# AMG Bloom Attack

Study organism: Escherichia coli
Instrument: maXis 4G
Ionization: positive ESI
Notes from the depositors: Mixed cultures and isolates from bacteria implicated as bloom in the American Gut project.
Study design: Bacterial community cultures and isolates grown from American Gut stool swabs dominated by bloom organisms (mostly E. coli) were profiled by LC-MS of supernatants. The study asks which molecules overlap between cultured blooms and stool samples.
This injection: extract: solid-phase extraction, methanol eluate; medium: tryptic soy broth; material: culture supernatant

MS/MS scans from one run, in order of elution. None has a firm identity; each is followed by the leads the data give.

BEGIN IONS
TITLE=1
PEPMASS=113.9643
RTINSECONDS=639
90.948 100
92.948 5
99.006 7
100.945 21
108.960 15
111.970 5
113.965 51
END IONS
Probably not a sample metabolite as such: iron adduct ion, FeC2H4NO+.

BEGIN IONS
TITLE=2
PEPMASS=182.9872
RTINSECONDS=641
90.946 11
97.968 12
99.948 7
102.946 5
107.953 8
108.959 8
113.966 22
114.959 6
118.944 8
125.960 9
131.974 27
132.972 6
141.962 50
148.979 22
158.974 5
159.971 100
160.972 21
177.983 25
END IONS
Reads as inorganic or metal-containing ion.

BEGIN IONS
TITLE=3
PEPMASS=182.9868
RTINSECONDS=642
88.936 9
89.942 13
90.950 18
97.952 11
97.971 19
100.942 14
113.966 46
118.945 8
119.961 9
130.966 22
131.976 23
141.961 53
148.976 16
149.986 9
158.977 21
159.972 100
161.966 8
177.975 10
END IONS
Reads as inorganic or metal-containing ion. A better scan would help confirm this.

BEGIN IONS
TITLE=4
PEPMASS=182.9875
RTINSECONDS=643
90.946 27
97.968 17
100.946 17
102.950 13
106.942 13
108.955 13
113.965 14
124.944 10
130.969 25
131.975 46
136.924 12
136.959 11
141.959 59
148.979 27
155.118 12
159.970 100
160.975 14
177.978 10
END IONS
Reads as inorganic or metal-containing ion. A better scan would help confirm this.

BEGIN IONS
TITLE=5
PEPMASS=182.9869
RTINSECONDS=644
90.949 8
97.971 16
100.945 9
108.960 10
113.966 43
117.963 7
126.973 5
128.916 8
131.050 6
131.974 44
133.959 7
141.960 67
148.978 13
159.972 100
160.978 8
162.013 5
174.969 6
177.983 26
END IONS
Reads as inorganic or metal-containing ion.

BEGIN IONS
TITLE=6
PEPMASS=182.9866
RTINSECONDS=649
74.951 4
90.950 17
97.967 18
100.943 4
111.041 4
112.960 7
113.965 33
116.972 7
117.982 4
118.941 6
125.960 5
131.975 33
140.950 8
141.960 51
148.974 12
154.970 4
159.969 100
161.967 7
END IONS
Reads as inorganic or metal-containing ion.

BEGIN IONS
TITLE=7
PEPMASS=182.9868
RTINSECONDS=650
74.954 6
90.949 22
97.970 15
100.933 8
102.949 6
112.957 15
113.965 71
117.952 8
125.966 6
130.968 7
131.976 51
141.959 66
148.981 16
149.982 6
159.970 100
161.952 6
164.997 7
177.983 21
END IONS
Reads as inorganic or metal-containing ion.

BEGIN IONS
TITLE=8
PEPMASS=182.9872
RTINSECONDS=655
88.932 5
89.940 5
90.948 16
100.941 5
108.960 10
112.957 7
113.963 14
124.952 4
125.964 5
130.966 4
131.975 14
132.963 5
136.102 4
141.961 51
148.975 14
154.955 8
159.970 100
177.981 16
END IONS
Ion formula probably C9H4NaOS+. A better scan would help confirm this. Some main peaks are unassigned, so the spectrum may be mixed.

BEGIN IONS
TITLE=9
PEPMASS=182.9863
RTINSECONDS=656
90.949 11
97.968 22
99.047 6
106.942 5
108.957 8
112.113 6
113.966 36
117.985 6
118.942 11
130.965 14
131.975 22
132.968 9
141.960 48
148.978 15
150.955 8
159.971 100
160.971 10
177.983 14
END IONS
Reads as inorganic or metal-containing ion.

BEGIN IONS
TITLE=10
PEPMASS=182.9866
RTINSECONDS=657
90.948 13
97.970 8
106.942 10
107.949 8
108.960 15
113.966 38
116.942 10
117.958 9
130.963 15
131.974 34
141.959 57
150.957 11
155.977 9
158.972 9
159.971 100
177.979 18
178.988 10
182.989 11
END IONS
Reads as inorganic or metal-containing ion.

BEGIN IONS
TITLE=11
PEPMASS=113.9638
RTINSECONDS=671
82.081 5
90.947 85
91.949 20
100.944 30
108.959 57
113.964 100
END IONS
Probably not a sample metabolite as such: iron adduct ion, FeC2H4NO+.

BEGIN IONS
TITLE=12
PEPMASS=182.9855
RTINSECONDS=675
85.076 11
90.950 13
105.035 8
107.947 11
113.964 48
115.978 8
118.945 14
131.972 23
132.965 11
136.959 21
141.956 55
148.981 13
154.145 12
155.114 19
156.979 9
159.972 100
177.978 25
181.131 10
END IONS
Ion formula probably C9H4NaOS+. A better scan would help confirm this. Some main peaks are unassigned, so the spectrum may be mixed.

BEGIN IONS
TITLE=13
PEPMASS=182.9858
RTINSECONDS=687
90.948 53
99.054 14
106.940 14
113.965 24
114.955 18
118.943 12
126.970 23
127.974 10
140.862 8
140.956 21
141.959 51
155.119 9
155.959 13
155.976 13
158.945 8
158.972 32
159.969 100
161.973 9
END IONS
Reads as inorganic or metal-containing ion. A better scan would help confirm this.

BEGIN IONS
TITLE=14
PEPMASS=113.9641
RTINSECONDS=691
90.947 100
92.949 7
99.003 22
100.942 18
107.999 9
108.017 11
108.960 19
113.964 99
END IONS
Reads as inorganic or metal-containing ion.

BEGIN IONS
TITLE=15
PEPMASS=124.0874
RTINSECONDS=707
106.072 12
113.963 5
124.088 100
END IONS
The ion is C6H10N3+. A better scan would help confirm this.

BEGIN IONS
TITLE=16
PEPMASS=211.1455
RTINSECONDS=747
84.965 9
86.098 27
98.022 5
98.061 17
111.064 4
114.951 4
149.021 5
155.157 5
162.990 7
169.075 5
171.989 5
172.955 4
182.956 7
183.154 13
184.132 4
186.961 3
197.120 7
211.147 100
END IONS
Small ions: 98.061 C5H8NO+, 86.098 C5H12N+. Possible markers: 86.098 (leucine or isoleucine immonium).

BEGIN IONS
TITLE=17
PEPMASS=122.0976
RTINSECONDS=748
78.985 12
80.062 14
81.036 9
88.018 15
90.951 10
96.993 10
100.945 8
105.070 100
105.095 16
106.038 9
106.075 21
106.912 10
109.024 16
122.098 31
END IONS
The ion is C8H12N+. A better scan would help confirm this.
Annotated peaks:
  105.070 = C8H9+ loss of NH3

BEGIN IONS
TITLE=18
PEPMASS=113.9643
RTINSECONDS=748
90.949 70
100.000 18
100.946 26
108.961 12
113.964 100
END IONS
Probably not a sample metabolite as such: iron adduct ion, FeC2H4NO+.

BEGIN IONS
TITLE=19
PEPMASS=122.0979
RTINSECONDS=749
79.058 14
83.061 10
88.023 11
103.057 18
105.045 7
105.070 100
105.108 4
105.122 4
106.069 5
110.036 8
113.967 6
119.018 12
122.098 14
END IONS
Precursor loses NH3 to 105.070. Small ions: 105.070 C8H9+.

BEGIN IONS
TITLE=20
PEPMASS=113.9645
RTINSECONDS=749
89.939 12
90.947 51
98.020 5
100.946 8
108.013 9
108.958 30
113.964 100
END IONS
Probably not a sample metabolite as such: iron adduct ion, FeC2H4NO+. A better scan would help confirm this.

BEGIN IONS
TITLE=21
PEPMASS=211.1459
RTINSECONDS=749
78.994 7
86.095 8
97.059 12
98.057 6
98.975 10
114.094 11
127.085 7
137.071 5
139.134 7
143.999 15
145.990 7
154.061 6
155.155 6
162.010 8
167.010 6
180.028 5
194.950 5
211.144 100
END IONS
The ion is C11H19N2O2+. A better scan would help confirm this.

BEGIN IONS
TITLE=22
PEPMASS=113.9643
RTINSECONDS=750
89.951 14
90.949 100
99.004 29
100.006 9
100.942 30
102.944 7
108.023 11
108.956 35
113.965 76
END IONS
Reads as inorganic or metal-containing ion.

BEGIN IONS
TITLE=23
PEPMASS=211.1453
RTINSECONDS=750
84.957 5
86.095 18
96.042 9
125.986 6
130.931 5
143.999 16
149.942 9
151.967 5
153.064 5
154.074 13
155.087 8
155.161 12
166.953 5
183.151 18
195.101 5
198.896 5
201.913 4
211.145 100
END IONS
The ion is C11H19N2O2+. A better scan would help confirm this.

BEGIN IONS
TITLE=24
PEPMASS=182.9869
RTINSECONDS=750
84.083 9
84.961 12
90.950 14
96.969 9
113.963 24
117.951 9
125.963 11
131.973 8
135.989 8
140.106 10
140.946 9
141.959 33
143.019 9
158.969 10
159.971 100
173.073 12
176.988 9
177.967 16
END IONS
Reads as inorganic or metal-containing ion. A better scan would help confirm this.

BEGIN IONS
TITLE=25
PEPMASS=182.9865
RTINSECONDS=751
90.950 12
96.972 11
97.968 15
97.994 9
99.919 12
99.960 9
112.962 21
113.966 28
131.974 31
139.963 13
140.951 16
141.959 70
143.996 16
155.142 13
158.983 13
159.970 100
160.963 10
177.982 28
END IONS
Reads as inorganic or metal-containing ion. A better scan would help confirm this.
